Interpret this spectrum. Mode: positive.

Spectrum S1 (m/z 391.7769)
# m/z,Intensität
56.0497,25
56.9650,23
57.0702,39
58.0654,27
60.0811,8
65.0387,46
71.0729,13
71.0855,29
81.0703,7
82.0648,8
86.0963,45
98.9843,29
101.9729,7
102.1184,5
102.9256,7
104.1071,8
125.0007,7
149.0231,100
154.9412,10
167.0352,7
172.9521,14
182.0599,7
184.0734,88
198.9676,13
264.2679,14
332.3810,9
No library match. Formula: undetermined. Fragments with one fitting formula: 104.1071 C5H14NO+, 86.0963 C5H12N+, 82.0648 C5H8N+, 81.0703 C6H9+, 71.0855 C5H11+, 65.0387 C5H5+, 60.0811 C3H10N+, 58.0654 C3H8N+, 57.0702 C4H9+, 56.0497 C3H6N+. Observed at 12.2 min.

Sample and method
Source: Homo sapiens
Mass spectrometer: Q Exactive
Run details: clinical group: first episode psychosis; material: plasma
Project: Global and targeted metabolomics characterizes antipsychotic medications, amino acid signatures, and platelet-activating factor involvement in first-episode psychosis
